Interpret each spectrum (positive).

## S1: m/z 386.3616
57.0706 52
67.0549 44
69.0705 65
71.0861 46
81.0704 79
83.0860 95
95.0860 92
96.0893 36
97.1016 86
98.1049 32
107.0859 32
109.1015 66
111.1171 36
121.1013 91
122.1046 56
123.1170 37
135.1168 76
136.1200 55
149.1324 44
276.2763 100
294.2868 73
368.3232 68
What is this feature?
Small ions: 149.1324 C11H17+, 135.1168 C10H15+, 123.1170 C9H15+, 111.1171 C8H15+, 109.1015 C8H13+, 107.0859 C8H11+, 97.1016 C7H13+, 95.0860 C7H11+, 83.0860 C6H11+, 81.0704 C6H9+, 71.0861 C5H11+, 69.0705 C5H9+, 67.0549 C5H7+. RT = 17.7 min

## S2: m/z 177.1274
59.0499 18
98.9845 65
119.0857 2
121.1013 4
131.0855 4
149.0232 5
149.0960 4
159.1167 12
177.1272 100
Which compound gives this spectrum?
Ion formula C12H17O+; adduct and structure open. RT = 17.7 min

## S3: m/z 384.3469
57.0342 23 C3H5O+
57.0706 35 C4H9+
66.9381 15
66.9401 50
67.0549 27 C5H7+
69.0705 54 C5H9+
71.0861 33 C5H11+
75.0446 34 C3H7O2+
80.9484 67
81.0704 67 C6H9+
82.9455 27
83.0861 46 C6H11+
95.0860 82 C7H11+
97.1017 35 C7H13+
109.1015 67 C8H13+
121.1016 23
123.1171 31 C9H15+
135.1169 35 C10H15+
159.1168 14 C12H15+
254.1984 12
275.2728 13
366.3230 100
Annotation?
Tentative composition C23H46NO3+. Confidence 0.81. RT = 17.8 min

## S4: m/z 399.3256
57.0706 22 C4H9+
71.0862 35 C5H11+
81.0705 15 C6H9+
83.0861 13 C6H11+
85.1017 21 C6H13+
95.0859 27 C7H11+
97.1016 12 C7H13+
101.0601 24 C5H9O2+
109.1015 17 C8H13+
111.0443 33 C6H7O2+
129.0547 35
145.1010 12 C11H13+
147.0651 14
147.1169 12 C11H15+
175.1115 18 C12H15O+
191.1064 17 C12H15O2+
193.1222 10 C12H17O2+
296.2945 15
353.3196 22
363.3036 12
381.3147 37
399.3252 100 C27H43O2+ precursor
Annotation?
Ion formula C27H43O2+; adduct and structure open. This scan alone may not settle the call. Confidence 0.96. RT = 17.9 min

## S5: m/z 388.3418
50.9677 6
57.0706 13 C4H9+
71.0861 32 C5H11+
80.9484 9
81.0704 9 C6H9+
82.9453 7
89.0602 42
96.9221 43
101.0600 30 C5H9O2+
109.8902 5
111.0445 42 C6H7O2+
120.0116 100
123.1171 5 C9H15+
129.0548 91 C6H9O3+
133.0860 36
139.8703 6
147.0651 72 C6H11O4+
223.9212 6
232.7556 6
366.9733 6
Best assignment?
Ion formula C22H46NO4+; adduct and structure open. Likely class: Fatty Acyls. Confidence 1.00. RT = 17.9 min

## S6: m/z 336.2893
67.0549 57 C5H7+
69.0705 35 C5H9+
79.0548 22 C6H7+
81.0705 88 C6H9+
83.0861 27 C6H11+
93.0704 67 C7H9+
95.0860 71 C7H11+
97.1016 23 C7H13+
105.0702 25 C8H9+
107.0859 73 C8H11+
109.1015 62 C8H13+
119.0858 40 C9H11+
121.1014 100
123.1171 32 C9H15+
133.1011 36 C10H13+
135.1169 58 C10H15+
147.1167 45 C11H15+
149.1324 45 C11H17+
161.1322 26 C12H17+
163.1483 24 C12H19+
175.1484 32 C13H19+
319.2993 24
What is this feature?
Tentatively the lipid FA 20:4 methyl ester (C21H34O2, [M+NH4]+). Confidence 0.51. RT = 17.9 min

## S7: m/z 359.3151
57.0707 100 C4H9+
66.8897 59
67.0549 25 C5H7+
69.0706 23 C5H9+
71.0862 79 C5H11+
81.0704 61 C6H9+
83.0861 48 C6H11+
85.1017 66 C6H13+
93.0703 23 C7H9+
95.0860 84 C7H11+
97.1015 31 C7H13+
107.0859 20 C8H11+
109.1015 48 C8H13+
111.1172 19 C8H15+
121.1014 22
123.1171 44 C9H15+
133.1013 11 C10H13+
135.1169 19 C10H15+
149.1326 22 C11H17+
175.1476 10 C13H19+
275.2004 22
341.3035 39
Annotation?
Probably MG 18:0, C21H42O4, as [M+H]+. Confidence 0.89. RT = 18.1 min

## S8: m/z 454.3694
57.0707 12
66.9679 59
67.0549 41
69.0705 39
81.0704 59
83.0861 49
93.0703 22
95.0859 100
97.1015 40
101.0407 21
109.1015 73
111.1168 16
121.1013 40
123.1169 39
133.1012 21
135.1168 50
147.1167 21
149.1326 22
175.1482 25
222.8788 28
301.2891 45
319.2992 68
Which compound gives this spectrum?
Small ions: 149.1326 C11H17+, 147.1167 C11H15+, 135.1168 C10H15+, 133.1012 C10H13+, 123.1169 C9H15+, 111.1168 C8H15+, 109.1015 C8H13+, 97.1015 C7H13+, 95.0859 C7H11+, 93.0703 C7H9+, 83.0861 C6H11+, 81.0704 C6H9+, 69.0705 C5H9+, 67.0549 C5H7+. RT = 18.1 min

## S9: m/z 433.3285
57.0707 5 C4H9+
67.0549 4
71.0862 4 C5H11+
75.0002 5
81.0705 4
85.1017 4 C6H13+
95.0859 5 C7H11+
96.8900 3
98.9846 100
184.0730 3
208.9530 5
210.9501 10
433.3289 28 C25H46NaO4+ precursor
What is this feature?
Tentatively the lipid MG 22:2 (C25H46O4, [M+Na]+). This ion alone may not settle the call. Confidence 0.60. RT = 18.1 min

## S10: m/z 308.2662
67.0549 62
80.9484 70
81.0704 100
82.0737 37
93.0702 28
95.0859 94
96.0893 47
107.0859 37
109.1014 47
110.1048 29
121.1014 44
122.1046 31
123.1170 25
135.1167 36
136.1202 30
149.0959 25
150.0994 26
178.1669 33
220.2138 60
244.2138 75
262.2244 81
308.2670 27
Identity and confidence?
Ion formula C20H35O2+; adduct and structure open. The selected precursor is its M+1 isotope peak. RT = 18.2 min

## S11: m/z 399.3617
71.0862 25 C5H11+
81.0704 42 C6H9+
95.0860 69 C7H11+
107.0859 26 C8H11+
109.1015 51 C8H13+
121.1014 47
123.1170 33 C9H15+
133.1012 22 C10H13+
135.1169 31 C10H15+
137.1324 41 C10H17+
147.1167 39 C11H15+
149.1325 40 C11H17+
161.1324 50 C12H17+
173.1325 22 C13H17+
175.1481 27 C13H19+
201.1637 22 C15H21+
205.1951 23 C15H25+
259.2419 25 C19H31+
269.2261 28 C20H29+
273.2574 60 C20H33+
381.3512 100
399.3617 78 C28H47O+ precursor
Identity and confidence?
Ion formula C28H47O+; adduct and structure open. Likely class: Steroids and steroid derivatives. Confidence 1.00. RT = 18.3 min

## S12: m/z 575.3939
81.0704 50 C6H9+
85.0289 91 C4H5O2+
93.0704 39 C7H9+
95.0860 78 C7H11+
107.0858 58 C8H11+
109.1014 83 C8H13+
121.1014 71
123.1170 55 C9H15+
127.0390 47 C6H7O3+
145.0495 36 C6H9O4+
147.1167 33 C11H15+
149.1324 82 C11H17+
159.1169 38 C12H15+
163.1481 36 C12H19+
173.1325 40 C13H17+
203.1793 41 C15H23+
255.2105 38 C19H27+
273.2212 38 C19H29O+
377.3195 100
395.3302 85
557.3825 39
575.3924 51 C34H55O7+ precursor
What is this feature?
C34H55O7+; most likely C34H54O7 as [M+H]+. No structure assigned. Confidence 0.80. RT = 18.4 min

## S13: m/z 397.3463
69.0706 26 C5H9+
81.0705 35 C6H9+
95.0859 41 C7H11+
107.0858 21 C8H11+
109.1015 52 C8H13+
121.1012 26
123.1170 25 C9H15+
145.1011 23 C11H13+
147.1168 27 C11H15+
149.1325 34 C11H17+
159.1169 21 C12H15+
161.1324 22 C12H17+
173.1325 23 C13H17+
201.1637 32 C15H21+
215.1795 29 C16H23+
227.1793 32 C17H23+
241.1952 22 C18H25+
245.1896 22
257.2260 23 C19H29+
271.2417 22
379.3355 84
397.3461 100 C28H45O+ precursor
Which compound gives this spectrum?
Ion formula C28H45O+; adduct and structure open. Likely class: Steroids and steroid derivatives. Confidence 1.00. RT = 18.4 min.
Possible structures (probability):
  zymosterol intermediate 1a, CC(C)=CCCC(C)C1CCC2C3=C(CCC21C)C1(C)CCC(O)C(CO)C1CC3 as [M+H-H2O]+ 6%
  C=C(C=CC(C)C1CCC2C3=CCC4CC(O)CCC4(C)C3CCC21C)C(C)C as [M+H]+ 5%
  not listed 89%

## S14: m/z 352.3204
69.0705 23 C5H9+
71.0862 28 C5H11+
80.9484 78
81.0705 41 C6H9+
83.0859 23 C6H11+
90.0554 72 C3H8NO2+
95.0860 90 C7H11+
96.8900 52
97.0288 100 C5H5O2+
98.0604 21 C5H8NO+
101.0602 27 C5H9O2+
109.1015 75 C8H13+
123.1170 19 C9H15+
126.0555 25 C6H8NO2+
137.9058 19
144.0657 18
154.0498 87
172.0606 18
255.9642 18
291.8595 19
299.3084 23
330.2628 19
Identity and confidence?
Tentative composition C22H42NO2+. Confidence 0.84. RT = 18.4 min

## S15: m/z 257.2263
80.9484 81
81.0705 8 C6H9+
82.9454 24
83.0861 7 C6H11+
95.0860 14 C7H11+
105.0702 13 C8H9+
107.0858 9 C8H11+
109.1015 14 C8H13+
119.0857 19 C9H11+
121.1014 9
133.1011 11 C10H13+
135.1168 7 C10H15+
145.1011 14 C11H13+
147.1167 13 C11H15+
149.1324 13 C11H17+
159.1168 10 C12H15+ (C7H14 lost)
161.1324 15 C12H17+ (C7H12 lost)
173.1324 11 C13H17+ (C6H12 lost)
175.1480 13 C13H19+ (C6H10 lost)
187.1481 14 C14H19+ (C5H10 lost)
201.1637 16 C15H21+ (C4H8 lost)
257.2261 100 C19H29+ precursor
Identity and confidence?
Ion formula C19H29+; adduct and structure open. Confidence 0.99. RT = 18.4 min

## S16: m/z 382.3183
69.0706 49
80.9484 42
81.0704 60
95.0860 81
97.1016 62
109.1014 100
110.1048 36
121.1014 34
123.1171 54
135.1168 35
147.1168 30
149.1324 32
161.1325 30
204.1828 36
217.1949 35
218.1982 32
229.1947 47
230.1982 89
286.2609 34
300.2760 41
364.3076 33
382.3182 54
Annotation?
Small ions: 161.1325 C12H17+, 149.1324 C11H17+, 147.1168 C11H15+, 135.1168 C10H15+, 123.1171 C9H15+, 109.1014 C8H13+, 97.1016 C7H13+, 95.0860 C7H11+, 81.0704 C6H9+. RT = 18.5 min

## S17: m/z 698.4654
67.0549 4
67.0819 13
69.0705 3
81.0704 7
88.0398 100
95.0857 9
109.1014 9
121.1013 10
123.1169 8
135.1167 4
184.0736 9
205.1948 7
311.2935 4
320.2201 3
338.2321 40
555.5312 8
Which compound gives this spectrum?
Small ions: 123.1169 C9H15+, 109.1014 C8H13+, 95.0857 C7H11+, 88.0398 C3H6NO2+, 81.0704 C6H9+. RT = 18.6 min

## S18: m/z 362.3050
57.0707 26 C4H9+
67.0549 57 C5H7+
75.0446 31 C3H7O2+
79.0548 32 C6H7+
81.0704 100 C6H9+
91.0547 47 C7H7+
93.0550 27
93.0703 60 C7H9+
95.0860 66 C7H11+
105.0702 48 C8H9+
107.0859 44 C8H11+
109.1015 29 C8H13+
119.0857 53 C9H11+
121.1013 60
131.0855 38 C10H11+
133.1012 63 C10H13+
135.1169 37 C10H15+
145.1011 32 C11H13+
147.1166 45 C11H15+
159.1166 28 C12H15+
161.1323 30 C12H17+
175.1481 28 C13H19+
Annotation?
Tentatively the lipid FA 23:5 (C23H36O2, [M+NH4]+). Confidence 0.50. RT = 18.6 min

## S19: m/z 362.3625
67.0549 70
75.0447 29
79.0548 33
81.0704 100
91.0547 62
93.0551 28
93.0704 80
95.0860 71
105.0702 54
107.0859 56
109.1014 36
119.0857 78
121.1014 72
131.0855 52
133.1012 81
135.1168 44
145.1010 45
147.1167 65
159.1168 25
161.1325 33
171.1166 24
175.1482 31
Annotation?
Small ions: 161.1325 C12H17+, 159.1168 C12H15+, 147.1167 C11H15+, 145.1010 C11H13+, 135.1168 C10H15+, 133.1012 C10H13+, 131.0855 C10H11+, 119.0857 C9H11+, 109.1014 C8H13+, 107.0859 C8H11+, 105.0702 C8H9+, 95.0860 C7H11+, 93.0704 C7H9+, 93.0551 C3H9O3+, 91.0547 C7H7+, 81.0704 C6H9+, 79.0548 C6H7+, 75.0447 C3H7O2+, 67.0549 C5H7+. RT = 18.6 min

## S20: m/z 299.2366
117.0700 8 C9H9+
129.0699 11 C10H9+
131.0855 15 C10H11+
145.1011 12 C11H13+
157.1012 7 C12H13+
159.1167 7 C12H15+
169.1011 7 C13H13+
171.1166 7 C13H15+
173.1324 12 C13H17+
183.1167 9 C14H15+
185.1323 6 C14H17+
187.1480 12 C14H19+
197.1324 8 C15H17+
199.1480 9 C15H19+
201.1273 6 C14H17O+ (C7H14 lost)
201.1635 9 C15H21+ (C6H10O lost)
211.1480 8 C16H19+ (C5H12O lost)
215.1792 16 C16H23+ (C5H8O lost)
225.1634 9 C17H21+ (C4H10O lost)
255.2105 8 C19H27+ (C2H4O lost)
281.2260 43
299.2365 100 C21H31O+ precursor
Which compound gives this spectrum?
Ion formula C21H31O+; adduct and structure open. Confidence 1.00. RT = 18.6 min

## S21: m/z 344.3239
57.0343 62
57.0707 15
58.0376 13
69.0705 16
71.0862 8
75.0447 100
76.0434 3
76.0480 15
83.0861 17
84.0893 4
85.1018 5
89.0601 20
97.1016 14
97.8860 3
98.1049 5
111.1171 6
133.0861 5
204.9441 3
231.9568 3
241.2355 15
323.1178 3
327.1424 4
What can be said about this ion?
Tentatively the lipid MG O-18:1 (C21H42O3, [M+H]+). The selected precursor is its M+1 isotope peak. Confidence 0.61. RT = 18.7 min

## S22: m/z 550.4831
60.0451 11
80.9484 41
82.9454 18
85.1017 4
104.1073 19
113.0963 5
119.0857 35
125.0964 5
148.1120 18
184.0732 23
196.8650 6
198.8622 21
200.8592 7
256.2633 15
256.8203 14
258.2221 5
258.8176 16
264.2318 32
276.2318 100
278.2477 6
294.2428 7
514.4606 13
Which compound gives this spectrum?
Tentative composition C34H64NO4+. RT = 18.7 min

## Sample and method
Study organism: Bathymodiolus antarcticus|1684310
Acquired on: Q Exactive
Preparation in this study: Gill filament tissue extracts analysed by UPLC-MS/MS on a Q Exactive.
Material: gill filament
Data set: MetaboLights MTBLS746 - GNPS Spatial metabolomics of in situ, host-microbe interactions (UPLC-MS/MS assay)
